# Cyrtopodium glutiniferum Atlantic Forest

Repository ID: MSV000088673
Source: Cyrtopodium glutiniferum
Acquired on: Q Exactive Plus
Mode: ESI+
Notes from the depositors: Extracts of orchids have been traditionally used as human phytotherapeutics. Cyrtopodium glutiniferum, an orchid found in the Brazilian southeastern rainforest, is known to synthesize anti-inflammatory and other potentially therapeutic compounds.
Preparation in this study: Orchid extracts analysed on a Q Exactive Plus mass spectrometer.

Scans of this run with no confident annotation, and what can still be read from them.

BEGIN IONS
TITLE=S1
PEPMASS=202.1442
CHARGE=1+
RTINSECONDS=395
60.0807 2
67.0540 7 C5H7+
69.0697 2
70.0650 4
71.0490 6 C4H7O+
79.0540 8 C6H7+
81.0696 16 C6H9+
82.0648 2
83.0498 4
84.0441 5 C4H6NO+
86.0962 4 C5H12N+
93.0696 10 C7H9+
95.0852 6 C7H11+
97.0290 3
105.0706 3
107.0496 3
107.0861 7 C8H11+ (C2H9NO3 lost)
109.1008 2
121.1018 10 C9H13+ (CH7NO3 lost)
123.1176 3
125.0958 2
127.0507 9
131.0861 4
138.1282 10 C9H16N+ (CH2O2 + H2O lost)
139.1125 4
148.1124 5 C10H14N+ (3 H2O lost)
149.0961 3
157.0761 3
160.0756 3
166.1232 43 C10H16NO+ (2 H2O lost)
167.1072 4
167.1267 9
184.1338 100 C10H18NO2+ (H2O lost)
185.0725 3
185.1372 16
202.1443 22 precursor
END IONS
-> C10H20NO3+; most likely C10H19NO3 as [M+H]+. No structure assigned. Estimated probability 0.80.
Structure candidates for C10H19NO3 [M+H]+, most likely first: 10-amino-9-oxodecanoic acid, NCC(=O)CCCCCCCC(=O)O, p=0.10 | none of these, p=0.90

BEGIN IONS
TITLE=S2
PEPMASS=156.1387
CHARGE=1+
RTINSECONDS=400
55.0551 14 C4H7+
57.0343 8 C3H5O+ (C6H13N lost)
67.0551 14 C5H7+ (C4H11NO lost)
69.0342 8 C4H5O+ (C5H13N lost)
69.0707 29 C5H9+ (C4H9NO lost)
70.0661 17 C4H8N+ (C5H10O lost)
71.0498 10 C4H7O+ (C5H11N lost)
79.0551 18 C6H7+ (C3H11NO lost)
82.0657 12 C5H8N+ (C4H10O lost)
83.0499 14 C5H7O+ (C4H11N lost)
84.0815 9 C5H10N+ (C4H8O lost)
86.0973 28 C5H12N+ (C4H6O lost)
93.0706 39 C7H9+ (C2H9NO lost)
95.0610 14
95.0863 23 C7H11+ (C2H7NO lost)
97.0656 33 C6H9O+ (C3H9N lost)
97.1018 9 C7H13+ (C2H5NO lost)
109.0766 10
110.0606 24
110.0720 29
110.0969 13 C7H12N+ (C2H6O lost)
111.0446 12
111.0811 18 C7H11O+ (C2H7N lost)
112.0766 21 C6H10NO+ (C3H8 lost)
114.0552 10
121.0765 15
128.0711 15
128.1074 9 C7H14NO+ (C2H4 lost)
129.0703 16
130.0655 21
138.0556 19
138.0916 15
139.0758 15
139.0869 49
142.0778 13
156.1387 100 precursor
END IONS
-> Ion formula C9H18NO+; adduct and structure open. Estimated probability 0.99.
Structure candidates for C9H19NO2 [M+H-H2O]+, most likely first: 9-aminononanoic acid, NCCCCCCCCC(=O)O, p=0.15 | none of these, p=0.85

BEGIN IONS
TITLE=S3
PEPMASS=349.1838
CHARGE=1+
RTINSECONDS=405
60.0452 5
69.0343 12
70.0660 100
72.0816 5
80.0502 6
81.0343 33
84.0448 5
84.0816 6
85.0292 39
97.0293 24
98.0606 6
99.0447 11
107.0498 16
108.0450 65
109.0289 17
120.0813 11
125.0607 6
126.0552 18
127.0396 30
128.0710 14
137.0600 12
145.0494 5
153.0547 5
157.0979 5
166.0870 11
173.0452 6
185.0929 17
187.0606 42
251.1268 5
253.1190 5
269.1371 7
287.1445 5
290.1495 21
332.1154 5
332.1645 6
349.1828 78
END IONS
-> Fragments with one fitting formula: 157.0979 C7H13N2O2+, 128.0710 C6H10NO2+, 127.0396 C6H7O3+, 126.0552 C6H8NO2+, 125.0607 C7H9O2+, 120.0813 C8H10N+, 109.0289 C6H5O2+, 108.0450 C6H6NO+, 107.0498 C7H7O+, 99.0447 C5H7O2+, 98.0606 C5H8NO+, 97.0293 C5H5O2+, 85.0292 C4H5O2+, 84.0816 C5H10N+, 81.0343 C5H5O+, 80.0502 C5H6N+, 69.0343 C4H5O+.

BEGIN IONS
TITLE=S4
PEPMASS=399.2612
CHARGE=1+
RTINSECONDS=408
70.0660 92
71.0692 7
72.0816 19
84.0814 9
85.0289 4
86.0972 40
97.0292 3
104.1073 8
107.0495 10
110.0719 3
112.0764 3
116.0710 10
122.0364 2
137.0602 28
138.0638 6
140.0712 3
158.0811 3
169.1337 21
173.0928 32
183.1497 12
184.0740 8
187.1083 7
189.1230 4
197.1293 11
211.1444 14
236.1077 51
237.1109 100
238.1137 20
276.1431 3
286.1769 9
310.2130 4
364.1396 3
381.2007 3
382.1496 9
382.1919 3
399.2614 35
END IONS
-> Fragments with one fitting formula: 173.0928 C7H13N2O3+, 116.0710 C5H10NO2+, 107.0495 C7H7O+, 104.1073 C5H14NO+, 86.0972 C5H12N+, 84.0814 C5H10N+, 72.0816 C4H10N+, 70.0660 C4H8N+. Possible markers: 70.0660 (proline immonium).

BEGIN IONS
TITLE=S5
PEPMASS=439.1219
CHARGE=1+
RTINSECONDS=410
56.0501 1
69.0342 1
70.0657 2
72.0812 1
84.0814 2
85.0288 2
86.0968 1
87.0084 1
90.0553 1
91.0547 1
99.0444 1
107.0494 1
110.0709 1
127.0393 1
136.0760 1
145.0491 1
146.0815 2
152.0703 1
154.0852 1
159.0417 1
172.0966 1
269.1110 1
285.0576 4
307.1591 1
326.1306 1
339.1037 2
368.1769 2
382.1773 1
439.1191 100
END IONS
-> Fragments with one fitting formula: 146.0815 C6H12NO3+, 127.0393 C6H7O3+, 107.0494 C7H7O+, 99.0444 C5H7O2+, 91.0547 C7H7+, 90.0553 C3H8NO2+, 87.0084 C3H3O3+, 86.0968 C5H12N+, 85.0288 C4H5O2+, 84.0814 C5H10N+, 72.0812 C4H10N+, 70.0657 C4H8N+, 69.0342 C4H5O+, 56.0501 C3H6N+. Possible markers: 91.0547 (benzyl or tropylium), 86.0968 (leucine or isoleucine immonium), 84.0814 (lysine or pipecolate immonium).

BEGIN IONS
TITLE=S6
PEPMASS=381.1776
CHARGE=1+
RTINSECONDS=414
60.0566 27
70.0660 69 C4H8N+
71.0501 8 C4H7O+
71.0692 4
72.0816 8 C4H10N+
84.0815 54 C5H10N+
85.0292 2
88.0764 4
91.0550 19 C7H7+
95.0611 13 C5H7N2+
107.0499 4 C7H7O+
110.0719 2
112.0876 21 C5H10N3+
113.0715 4 C5H9N2O+
114.0556 2
115.0874 10 C5H11N2O+
116.0712 29 C5H10NO2+
117.0699 13 C9H9+
130.0870 27 C6H12NO2+
130.0981 13 C5H12N3O+
130.1232 6 C7H16NO+
145.0653 10 C10H9O+
158.0931 17 C6H12N3O2+
161.0605 4 C10H9O2+
171.0444 11 C11H7O2+
175.1196 93 C6H15N4O2+
175.1440 48
176.1231 6
176.1479 4
188.0714 4 C11H10NO2+
201.1248 6 C9H17N2O3+
253.1536 4
269.1116 11
285.1251 4 C16H17N2O3+ (CH8N2O3 lost)
321.1570 2
381.1801 100 precursor
END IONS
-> C17H25N4O6+; most likely C17H24N4O6 as [M+H]+. No structure assigned. Likely class: Carboxylic acids and derivatives. A better scan would help confirm this. Estimated probability 0.90.
Structure candidates for C17H24N4O6 [M+H]+, most likely first: N=C(N)NCCCC(NC(=O)CC(O)(Cc1ccccc1)C(=O)O)C(=O)O (in silico), p=0.12 | none of these, p=0.88

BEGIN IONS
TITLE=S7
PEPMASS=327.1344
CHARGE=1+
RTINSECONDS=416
70.0660 11 C4H8N+
72.0816 12 C4H10N+
73.0292 4
85.0292 2
86.0972 12 C5H12N+
87.0445 2
89.0605 38
98.9849 100
107.0498 55 C7H7O+
107.0708 2
108.0530 4
116.0713 25 C5H10NO2+
116.9951 2
130.0658 14 C9H8N+
132.0448 4 C8H6NO+
133.0865 20
137.0604 1
148.0762 12 C9H10NO+
152.0711 4
157.0765 14 C10H9N2+
158.0605 15 C10H8NO+
166.0867 6 C9H12NO2+
174.9927 15
175.0872 25 C10H11N2O+
176.0900 4
177.1128 6
185.1653 6
203.0822 27 C11H11N2O2+
204.0856 2
213.1606 8
221.0927 34 C11H13N2O3+
222.0961 4
251.0016 7
283.1763 5
309.1276 2
310.1296 4
END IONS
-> C18H19N2O4+; most likely C18H18N2O4 as [M+H]+. No structure assigned. Estimated probability 0.92.

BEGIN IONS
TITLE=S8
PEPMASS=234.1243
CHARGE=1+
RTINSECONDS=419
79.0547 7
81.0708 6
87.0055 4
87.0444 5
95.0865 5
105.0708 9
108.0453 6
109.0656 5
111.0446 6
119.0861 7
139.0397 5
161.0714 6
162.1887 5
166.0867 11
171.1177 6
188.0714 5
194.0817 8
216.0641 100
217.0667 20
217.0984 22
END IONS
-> Precursor loses NH3 to 217.0984. Fragments with one fitting formula: 171.1177 C13H15+, 161.0714 C9H9N2O+, 119.0861 C9H11+, 111.0446 C6H7O2+, 109.0656 C7H9O+, 108.0453 C6H6NO+, 105.0708 C8H9+, 95.0865 C7H11+, 79.0547 C6H7+.

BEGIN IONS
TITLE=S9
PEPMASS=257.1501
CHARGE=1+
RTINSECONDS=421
55.0552 13 C4H7+
67.0552 38 C5H7+
69.0708 20 C5H9+
79.0551 19 C6H7+
81.0707 37 C6H9+
83.0500 15 C5H7O+
91.0549 20 C7H7+
93.0707 27 C7H9+
95.0863 100 C7H11+
97.0657 15 C6H9O+
101.0605 30 C5H9O2+
105.0707 20 C8H9+
107.0499 25 C7H7O+
107.0863 23 C8H11+
109.1019 21 C8H13+
111.0447 21 C6H7O2+
119.0862 38 C9H11+
121.1016 10 C9H13+
123.0449 11 C7H7O2+
123.0810 20 C8H11O+
125.0965 12 C8H13O+
129.0553 17 C6H9O3+
133.1017 28 C10H13+
137.0965 15 C9H13O+
147.1173 11 C11H15+
151.0763 11 C9H11O2+
151.1124 12 C10H15O+
161.1331 12
175.1489 40
185.1332 15
203.1437 28
221.1542 62
222.1582 12
239.1649 72
240.1687 13
241.0726 14
END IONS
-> Ion formula probably C12H21N2O4+. Another ion of the same compound would help confirm this. Estimated probability 0.61.

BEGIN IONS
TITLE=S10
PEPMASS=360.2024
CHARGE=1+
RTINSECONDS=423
53.0031 2
69.0343 2
69.0707 31 C5H9+
70.0660 100 C4H8N+
71.0693 4
81.0344 2
85.0293 4 C4H5O2+
86.0973 2
87.0449 2
97.0291 2
107.0498 2
109.0294 3
110.0604 3
112.0762 2
127.0397 4
128.0712 5 C6H10NO2+
130.0868 18 C6H12NO2+
131.0903 2
137.0603 2
145.0504 2
148.0758 3
163.0608 2
181.0763 2
187.0611 2
194.0821 2
199.0869 3
205.0708 1
256.1172 3
274.1289 8
292.1399 25 C12H22NO7+ (C5H8 lost)
293.1425 3
343.0930 2
360.2028 77 precursor
END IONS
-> C17H30NO7+; most likely C17H29NO7 as [M+H]+. No structure assigned. Estimated probability 0.77.

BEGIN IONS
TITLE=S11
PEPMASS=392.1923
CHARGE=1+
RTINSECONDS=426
70.0660 100
71.0866 17 C5H11+
72.0816 10
81.0343 4 C5H5O+
84.0814 11
86.0972 62
102.0557 5
107.0499 74 C7H7O+
110.0606 12
110.0719 9
111.0444 4
116.0710 9
120.0814 28
122.0605 11
123.0446 8 C7H7O2+
130.0873 4
136.0764 4
137.0602 26 C8H9O2+
138.0553 24
138.0917 12
147.1130 4
149.0238 77 C8H5O3+
150.0273 40
150.0588 9
167.0344 13 C8H7O4+
167.0707 36 C9H11O3+
173.0926 96
174.0963 8
183.1500 5
195.1024 38 C11H15O3+
215.1394 4
243.1341 10
286.1766 63
287.1809 9
374.0870 4
375.1552 17
END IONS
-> Ion formula C17H30NO9+; adduct and structure open. A better scan would help confirm this. Estimated probability 0.97.

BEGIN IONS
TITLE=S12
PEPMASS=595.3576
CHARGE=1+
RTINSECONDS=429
70.0660 3
72.0816 36 C4H10N+
85.0291 3 C4H5O2+
86.0972 56 C5H12N+
87.1007 2
107.0498 3
109.0289 2
110.0720 53 C5H8N3+
127.0397 3
137.0602 21 C8H9O2+
138.0919 6 C8H12NO+
141.1027 8 C7H13N2O+
155.1186 15 C8H15N2O+
156.0773 77 C6H10N3O2+
157.0808 6
183.1137 13 C9H15N2O2+
187.0601 2
200.1400 66 C9H18N3O2+
201.1432 6
205.0478 7 C7H5N6O2+
206.0552 13
207.0596 3
228.1354 26 C10H18N3O3+
229.1388 3
268.1678 2
269.1618 18
327.2043 17 C15H27N4O4+
328.2083 2
381.1194 5
382.1207 2
395.1338 3 C15H19N6O7+
396.1349 2
433.1488 8
434.1504 10
440.2887 3
595.3580 100 precursor
END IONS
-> Ion formula probably C27H47N8O7+. Estimated probability 0.58.
Structure candidates for C27H46N8O7 [M+H]+, most likely first: CCC(C)C(NC(=O)C(NC(=O)C(CC(C)C)NC(=O)C(N)CC(N)=O)C(C)C)C(=O)NC(Cc1cnc[nH]1)C(=O)O (in silico), p=0.06 | CCC(C)C(N)C(=O)NC(CC(N)=O)C(=O)NC(C(=O)NC(C(=O)NC(Cc1cnc[nH]1)C(=O)O)C(C)CC)C(C)C (in silico), p=0.04 | none of these, p=0.90

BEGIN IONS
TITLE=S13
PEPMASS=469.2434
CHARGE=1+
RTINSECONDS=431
69.0342 6 C4H5O+
70.0661 100 C4H8N+
72.0815 29 C4H10N+
84.0451 8 C4H6NO+
84.0815 27 C5H10N+
85.0289 8 C4H5O2+
86.0608 8 C4H8NO+
86.0972 74 C5H12N+
91.0549 5 C7H7+
97.0296 6 C5H5O2+
107.0496 27 C7H7O+
109.0290 8 C6H5O2+
123.0448 7 C7H7O2+
124.0768 6 C7H10NO+
127.0872 20 C6H11N2O+
128.0715 6 C6H10NO2+
130.0867 7 C6H12NO2+
137.0602 7 C8H9O2+
141.1029 19 C7H13N2O+
154.0858 6
155.0816 11 C7H11N2O2+
158.0813 6 C7H12NO3+
169.0977 25 C8H13N2O2+
169.1340 9 C9H17N2O+
172.0971 7 C8H14NO3+
187.1087 27 C8H15N2O3+
197.1295 7 C10H17N2O2+
199.1823 7 C11H23N2O+
244.1303 35 C10H18N3O4+
259.1295 5 C11H19N2O5+
298.1297 8 C14H20NO6+
308.1147 7
320.1153 8
334.1483 5
451.1710 7
452.1532 51
END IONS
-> C20H38KN4O6+; most likely C20H38N4O6 as [M+K]+. No structure assigned. Another ion of the same compound would help confirm this. Estimated probability 0.76.

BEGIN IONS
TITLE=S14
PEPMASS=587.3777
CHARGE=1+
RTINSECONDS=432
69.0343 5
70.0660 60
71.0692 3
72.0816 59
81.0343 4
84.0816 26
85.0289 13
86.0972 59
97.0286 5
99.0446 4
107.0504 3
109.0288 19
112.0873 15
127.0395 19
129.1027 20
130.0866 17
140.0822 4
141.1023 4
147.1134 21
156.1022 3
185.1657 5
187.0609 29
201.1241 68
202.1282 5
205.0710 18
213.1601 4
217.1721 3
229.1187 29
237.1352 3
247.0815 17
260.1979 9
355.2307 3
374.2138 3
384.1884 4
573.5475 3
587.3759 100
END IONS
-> Fragments with one fitting formula: 147.1134 C6H15N2O2+, 140.0822 C6H10N3O+, 130.0866 C6H12NO2+, 129.1027 C6H13N2O+, 127.0395 C6H7O3+, 112.0873 C5H10N3+, 109.0288 C6H5O2+, 99.0446 C5H7O2+, 97.0286 C5H5O2+, 86.0972 C5H12N+, 85.0289 C4H5O2+, 84.0816 C5H10N+, 81.0343 C5H5O+, 72.0816 C4H10N+, 69.0343 C4H5O+. Possible markers: 86.0972 (leucine or isoleucine immonium), 84.0816 (lysine or pipecolate immonium).

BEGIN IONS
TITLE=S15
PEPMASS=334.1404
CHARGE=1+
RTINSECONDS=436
69.0706 4
70.0660 55 C4H8N+
71.0692 1
84.0451 1
84.0815 26 C5H10N+
86.0972 62 C5H12N+
107.0498 95 C7H7O+
116.0712 100 C5H10NO2+
120.0450 6 C7H6NO+
120.0813 3
137.0599 3
138.0550 4
141.1025 8 C7H13N2O+
144.0813 2
146.0605 1
164.0347 3
166.0868 1
169.0977 6 C8H13N2O2+
188.0711 4
192.1387 2
229.1553 89
253.1428 1
263.1402 10 C14H19N2O3+ (C2HNO2 lost)
264.1442 1
271.1082 1
294.1089 3
299.1040 3
317.1148 15 C16H17N2O5+ (NH3 lost)
317.1488 2
END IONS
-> Ion formula probably C16H20N3O5+. Estimated probability 0.65.
